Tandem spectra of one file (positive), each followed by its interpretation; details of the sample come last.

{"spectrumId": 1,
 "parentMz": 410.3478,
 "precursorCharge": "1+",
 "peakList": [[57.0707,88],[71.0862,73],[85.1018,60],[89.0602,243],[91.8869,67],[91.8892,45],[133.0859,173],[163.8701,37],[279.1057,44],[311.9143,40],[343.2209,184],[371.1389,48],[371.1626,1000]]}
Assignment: Likely formula C21H44O6 ([M+NH4]+, ion C21H48NO6+). Much of the strong signal is not assigned to this ion. It comes off at 5.7 min.

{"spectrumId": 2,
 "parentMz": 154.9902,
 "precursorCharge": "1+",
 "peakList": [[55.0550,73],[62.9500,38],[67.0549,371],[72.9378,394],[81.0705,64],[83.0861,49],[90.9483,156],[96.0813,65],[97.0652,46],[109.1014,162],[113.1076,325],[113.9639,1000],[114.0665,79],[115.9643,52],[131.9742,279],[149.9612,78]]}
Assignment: Likely iron adduct ion: FeC4H7N2O+. Estimated probability 0.94. It comes off at 5.8 min.

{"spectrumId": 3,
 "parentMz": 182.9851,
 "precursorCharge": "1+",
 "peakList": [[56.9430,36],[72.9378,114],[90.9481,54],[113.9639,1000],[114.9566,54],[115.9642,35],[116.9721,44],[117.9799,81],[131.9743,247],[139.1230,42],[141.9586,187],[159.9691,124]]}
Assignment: Likely inorganic or metal-containing ion. Estimated probability 0.80. It comes off at 5.8 min.

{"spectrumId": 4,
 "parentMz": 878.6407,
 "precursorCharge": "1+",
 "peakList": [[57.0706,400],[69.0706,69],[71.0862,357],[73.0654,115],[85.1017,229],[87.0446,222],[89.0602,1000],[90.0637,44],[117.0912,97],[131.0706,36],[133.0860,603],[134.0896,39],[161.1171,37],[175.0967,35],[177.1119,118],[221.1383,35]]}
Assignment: [M+NH4]+ of C43H88O16; a weak lead is CCCCCCCCCCCCCOCCOCCOCCOCCOCCOCCOCCOCCOCCOCCOCCOCCOCCOCCOCCO or something close to it. Estimated probability 0.51. It comes off at 5.8 min.
Peak formulas, by exact mass: 57.0706: C4H9+ | 69.0706: C5H9+ | 71.0862: C5H11+ | 73.0654: C4H9O+ | 85.1017: C6H13+ | 87.0446: C4H7O2+ | 89.0602: C4H9O2+ | 117.0912: C6H13O2+ | 133.0860: C6H13O3+ | 177.1119: C8H17O4+
Candidates for C43H88O16 [M+NH4]+, with the chance of each: 0.28 CCCCCCCCCCCCCOCCOCCOCCOCCOCCOCCOCCOCCOCCOCCOCCOCCOCCOCCOCCO | 0.07 CC(C)CCCCCCCCCCOCCOCCOCCOCCOCCOCCOCCOCCOCCOCCOCCOCCOCCOCCOCCO | 0.65 none of these

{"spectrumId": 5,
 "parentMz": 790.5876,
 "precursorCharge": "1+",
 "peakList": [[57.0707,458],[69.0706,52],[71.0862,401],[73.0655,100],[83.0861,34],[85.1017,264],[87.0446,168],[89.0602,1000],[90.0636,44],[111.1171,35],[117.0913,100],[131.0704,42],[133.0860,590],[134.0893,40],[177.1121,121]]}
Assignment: Likely formula C39H80O14 ([M+NH4]+, ion C39H84NO14+). Estimated probability 0.90. It comes off at 5.8 min.
Peak formulas, by exact mass: 57.0707: C4H9+ | 69.0706: C5H9+ | 71.0862: C5H11+ | 73.0655: C4H9O+ | 85.1017: C6H13+ | 87.0446: C4H7O2+ | 89.0602: C4H9O2+ | 117.0913: C6H13O2+ | 131.0704: C6H11O3+ | 133.0860: C6H13O3+ | 177.1121: C8H17O4+
Candidates for C39H80O14 [M+NH4]+, with the chance of each: 0.26 CCCCCCCCCCCCCOCCOCCOCCOCCOCCOCCOCCOCCOCCOCCOCCOCCOCCO | 0.05 CC(C)CCCCCCCCCCOCCOCCOCCOCCOCCOCCOCCOCCOCCOCCOCCOCCOCCO | 0.69 none of these

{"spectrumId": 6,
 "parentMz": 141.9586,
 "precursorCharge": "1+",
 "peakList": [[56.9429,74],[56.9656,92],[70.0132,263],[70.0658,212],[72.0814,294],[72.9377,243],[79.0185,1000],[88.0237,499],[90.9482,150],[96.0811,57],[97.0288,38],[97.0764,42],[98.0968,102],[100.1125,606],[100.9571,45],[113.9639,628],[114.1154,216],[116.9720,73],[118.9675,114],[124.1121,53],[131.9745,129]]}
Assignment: Likely inorganic or metal-containing ion. A better scan would help confirm this. Estimated probability 0.78. It comes off at 5.8 min.

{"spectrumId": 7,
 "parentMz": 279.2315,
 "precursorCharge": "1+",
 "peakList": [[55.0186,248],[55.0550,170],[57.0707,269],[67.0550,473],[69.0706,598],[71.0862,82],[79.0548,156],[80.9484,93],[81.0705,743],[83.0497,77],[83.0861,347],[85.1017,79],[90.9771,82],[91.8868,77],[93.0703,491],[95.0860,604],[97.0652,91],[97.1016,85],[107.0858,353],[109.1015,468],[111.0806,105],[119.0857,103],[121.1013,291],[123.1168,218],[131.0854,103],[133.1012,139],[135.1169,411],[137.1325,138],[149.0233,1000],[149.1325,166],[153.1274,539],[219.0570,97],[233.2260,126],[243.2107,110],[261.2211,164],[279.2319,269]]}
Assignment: Ion formula C18H31O2+; adduct and structure open. Estimated probability 1.00. It comes off at 5.9 min.
Peak formulas, by exact mass: 55.0186: C3H3O+ | 55.0550: C4H7+ | 57.0707: C4H9+ | 67.0550: C5H7+ | 69.0706: C5H9+ | 71.0862: C5H11+ | 79.0548: C6H7+ | 81.0705: C6H9+ (loss of C12H22O2) | 83.0497: C5H7O+ (loss of C13H24O) | 83.0861: C6H11+ (loss of C12H20O2) | 85.1017: C6H13+ (loss of C12H18O2) | 93.0703: C7H9+ (loss of C11H22O2) | 95.0860: C7H11+ (loss of C11H20O2) | 97.0652: C6H9O+ (loss of C12H22O) | 97.1016: C7H13+ (loss of C11H18O2) | 107.0858: C8H11+ (loss of C10H20O2) | 109.1015: C8H13+ (loss of C10H18O2) | 111.0806: C7H11O+ (loss of C11H20O) | 119.0857: C9H11+ (loss of C9H20O2) | 121.1013: C9H13+ (loss of C9H18O2) | 123.1168: C9H15+ (loss of C9H16O2) | 131.0854: C10H11+ (loss of C8H20O2) | 133.1012: C10H13+ (loss of C8H18O2) | 135.1169: C10H15+ (loss of C8H16O2) | 137.1325: C10H17+ (loss of C8H14O2) | 149.1325: C11H17+ (loss of C7H14O2) | 153.1274: C10H17O+ (loss of C8H14O) | 233.2260: C17H29+ (loss of CH2O2) | 243.2107: C18H27+ (loss of 2 H2O) | 261.2211: C18H29O+ (loss of H2O) | 279.2319: C18H31O2+ precursor

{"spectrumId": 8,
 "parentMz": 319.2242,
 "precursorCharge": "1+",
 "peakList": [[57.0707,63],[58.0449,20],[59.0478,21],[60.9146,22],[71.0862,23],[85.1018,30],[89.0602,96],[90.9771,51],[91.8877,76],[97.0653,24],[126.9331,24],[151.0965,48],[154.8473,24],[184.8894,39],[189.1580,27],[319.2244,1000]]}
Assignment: Ion formula C18H32NaO3+; adduct and structure open. This ion alone may not settle the call. It comes off at 5.9 min.

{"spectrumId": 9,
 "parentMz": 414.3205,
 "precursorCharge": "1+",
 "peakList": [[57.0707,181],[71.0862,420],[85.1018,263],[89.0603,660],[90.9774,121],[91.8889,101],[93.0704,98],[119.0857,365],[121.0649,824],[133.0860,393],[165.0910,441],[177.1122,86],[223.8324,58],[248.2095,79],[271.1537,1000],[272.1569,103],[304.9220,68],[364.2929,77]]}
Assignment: [M+NH4]+ of C23H40O5; a weak lead is nonoxynol 4, CCCCCCCCCc1ccc(OCCOCCOCCOCCO)cc1 or something close to it. Estimated probability 0.51. It comes off at 5.9 min.
Peak formulas, by exact mass: 57.0707: C4H9+ | 71.0862: C5H11+ | 85.1018: C6H13+ | 93.0704: C7H9+ | 119.0857: C9H11+ | 121.0649: C8H9O+ | 165.0910: C10H13O2+ | 271.1537: C14H23O5+ (loss of C9H21N)
Candidates for C23H40O5 [M+NH4]+, with the chance of each: 0.30 CCCCCCC(C)(C)c1ccc(OCCOCCOCCOCCO)cc1 | 0.19 nonoxynol 4, CCCCCCCCCc1ccc(OCCOCCOCCOCCO)cc1 | 0.51 none of these

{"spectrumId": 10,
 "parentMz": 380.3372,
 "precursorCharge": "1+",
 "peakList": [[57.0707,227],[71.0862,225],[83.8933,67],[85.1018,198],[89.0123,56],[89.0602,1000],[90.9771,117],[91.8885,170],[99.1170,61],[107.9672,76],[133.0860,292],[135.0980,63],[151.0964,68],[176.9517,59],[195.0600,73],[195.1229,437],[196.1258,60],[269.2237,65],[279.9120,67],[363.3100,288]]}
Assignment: Likely 3,6,9,12-Tetraoxatetracosan-1-ol, CCCCCCCCCCCCOCCOCCOCCOCCO or a close isomer (C20H42O5, [M+NH4]+). Estimated probability 0.82. It comes off at 5.9 min.
Peak formulas, by exact mass: 57.0707: C4H9+ | 71.0862: C5H11+ | 85.1018: C6H13+ | 99.1170: C7H15+ | 151.0964: C6H15O4+ | 195.1229: C8H19O5+ (loss of C12H27N) | 363.3100: C20H43O5+ (loss of NH3)
Candidates for C20H42O5 [M+NH4]+, with the chance of each: 0.82 3,6,9,12-Tetraoxatetracosan-1-ol, CCCCCCCCCCCCOCCOCCOCCOCCO | 0.18 none of these

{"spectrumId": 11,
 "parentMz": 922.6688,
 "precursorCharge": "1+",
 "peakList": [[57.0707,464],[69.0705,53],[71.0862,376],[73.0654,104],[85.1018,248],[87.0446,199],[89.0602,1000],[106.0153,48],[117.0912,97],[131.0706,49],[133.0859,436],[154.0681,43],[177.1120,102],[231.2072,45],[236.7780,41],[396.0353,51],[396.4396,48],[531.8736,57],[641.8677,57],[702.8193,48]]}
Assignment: [M+NH4]+ of C45H92O17; a weak lead is CCCCCCCCCCCCCOCCOCCOCCOCCOCCOCCOCCOCCOCCOCCOCCOCCOCCOCCOCCOCCO or something close to it. Estimated probability 0.51. It comes off at 5.9 min.
Peak formulas, by exact mass: 57.0707: C4H9+ | 69.0705: C5H9+ | 71.0862: C5H11+ | 73.0654: C4H9O+ | 85.1018: C6H13+ | 87.0446: C4H7O2+ | 89.0602: C4H9O2+ | 117.0912: C6H13O2+ | 131.0706: C6H11O3+ | 133.0859: C6H13O3+ | 177.1120: C8H17O4+
Candidates for C45H92O17 [M+NH4]+, with the chance of each: 0.33 CCCCCCCCCCCCCOCCOCCOCCOCCOCCOCCOCCOCCOCCOCCOCCOCCOCCOCCOCCOCCO | 0.09 CC(C)CCCCCCCCCCOCCOCCOCCOCCOCCOCCOCCOCCOCCOCCOCCOCCOCCOCCOCCOCCO | 0.58 none of these

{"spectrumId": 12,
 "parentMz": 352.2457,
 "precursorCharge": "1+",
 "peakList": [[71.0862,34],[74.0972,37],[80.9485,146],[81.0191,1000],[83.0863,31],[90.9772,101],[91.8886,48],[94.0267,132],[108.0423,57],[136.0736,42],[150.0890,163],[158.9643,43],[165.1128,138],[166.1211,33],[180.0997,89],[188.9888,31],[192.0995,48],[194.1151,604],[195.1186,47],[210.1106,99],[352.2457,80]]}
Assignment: Likely formula C18H35NO4 ([M+Na]+, ion C18H35NNaO4+). Estimated probability 0.74. It comes off at 5.9 min.
Peak formulas, by exact mass: 81.0191: CH5O4+ | 94.0267: C3H5NNaO+ | 108.0423: C4H7NNaO+ | 136.0736: C6H11NNaO+ | 150.0890: C7H13NNaO+ | 165.1128: C7H17O4+ (loss of C11H18NNa) | 180.0997: C8H15NNaO2+ (loss of C10H20O2) | 192.0995: C9H15NNaO2+ (loss of C9H20O2) | 194.1151: C9H17NNaO2+ (loss of C9H18O2) | 210.1106: C9H17NNaO3+ (loss of C9H18O) | 352.2457: C18H35NNaO4+ precursor
Candidates for C18H35NO4 [M+Na]+, with the chance of each: 0.19 CCCCCCCCC1OOC(CCCCCCCC(N)=O)O1 (in silico) | 0.81 none of these

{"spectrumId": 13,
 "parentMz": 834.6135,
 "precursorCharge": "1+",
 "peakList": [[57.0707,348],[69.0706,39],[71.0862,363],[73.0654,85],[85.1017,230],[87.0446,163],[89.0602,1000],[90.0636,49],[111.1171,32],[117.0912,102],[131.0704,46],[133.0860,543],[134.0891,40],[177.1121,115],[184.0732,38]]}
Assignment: Likely formula C41H84O15 ([M+NH4]+, ion C41H88NO15+). Estimated probability 0.83. It comes off at 5.9 min.
Peak formulas, by exact mass: 57.0707: C4H9+ | 71.0862: C5H11+ | 73.0654: C4H9O+ | 85.1017: C6H13+ | 87.0446: C4H7O2+ | 89.0602: C4H9O2+ | 117.0912: C6H13O2+ | 131.0704: C6H11O3+ | 133.0860: C6H13O3+ | 177.1121: C8H17O4+
Candidates for C41H84O15 [M+NH4]+, with the chance of each: 0.28 CCCCCCCCCCCCCOCCOCCOCCOCCOCCOCCOCCOCCOCCOCCOCCOCCOCCOCCO | 0.06 CC(C)CCCCCCCCCCOCCOCCOCCOCCOCCOCCOCCOCCOCCOCCOCCOCCOCCOCCO | 0.66 none of these

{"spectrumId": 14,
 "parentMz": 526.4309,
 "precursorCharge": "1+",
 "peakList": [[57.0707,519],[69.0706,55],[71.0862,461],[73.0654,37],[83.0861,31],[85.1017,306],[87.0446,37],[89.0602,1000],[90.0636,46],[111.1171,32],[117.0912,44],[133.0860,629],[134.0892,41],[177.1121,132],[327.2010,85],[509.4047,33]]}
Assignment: [M+NH4]+ of C27H56O8; a weak lead is CCCCCCCCCCCCCOCCOCCOCCOCCOCCOCCOCCO or something close to it. Class: Organooxygen compounds. Estimated probability 0.69. It comes off at 5.9 min.
Peak formulas, by exact mass: 57.0707: C4H9+ | 69.0706: C5H9+ | 71.0862: C5H11+ | 85.1017: C6H13+ | 117.0912: C6H13O2+ | 327.2010: C14H31O8+ (loss of C13H29N)
Candidates for C27H56O8 [M+NH4]+, with the chance of each: 0.69 CCCCCCCCCCCCCOCCOCCOCCOCCOCCOCCOCCO | 0.04 CC(C)CCCCCCCCCCOCCOCCOCCOCCOCCOCCOCCO | 0.27 none of these

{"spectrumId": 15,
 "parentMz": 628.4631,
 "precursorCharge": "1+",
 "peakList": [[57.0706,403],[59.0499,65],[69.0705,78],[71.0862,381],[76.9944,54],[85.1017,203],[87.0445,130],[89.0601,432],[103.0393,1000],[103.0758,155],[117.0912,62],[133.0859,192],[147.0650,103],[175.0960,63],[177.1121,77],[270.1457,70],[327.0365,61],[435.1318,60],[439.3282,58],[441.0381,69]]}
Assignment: [M+NH4]+ of C31H62O11; a weak lead is CCCCCCCCCCCCCOCCOCCOCCOCCOCCOCCOCCOCCOCC(=O)O or something close to it. Estimated probability 0.57. It comes off at 6.0 min.
Peak formulas, by exact mass: 57.0706: C4H9+ | 59.0499: C3H7O+ | 69.0705: C5H9+ | 71.0862: C5H11+ | 85.1017: C6H13+ | 87.0445: C4H7O2+ | 89.0601: C4H9O2+ | 103.0393: C4H7O3+ | 103.0758: C5H11O2+ | 117.0912: C6H13O2+ | 133.0859: C6H13O3+ | 147.0650: C6H11O4+ | 175.0960: C8H15O4+ | 177.1121: C8H17O4+ | 439.3282: C22H47O8+ (loss of C9H19NO3)
Candidates for C31H62O11 [M+NH4]+, with the chance of each: 0.57 CCCCCCCCCCCCCOCCOCCOCCOCCOCCOCCOCCOCCOCC(=O)O | 0.43 none of these

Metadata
Source: Homo sapiens
MS platform: Q Exactive
Study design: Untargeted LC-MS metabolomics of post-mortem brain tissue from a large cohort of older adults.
Material: brain tissue
Title: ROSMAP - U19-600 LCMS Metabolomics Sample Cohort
Tags: brain
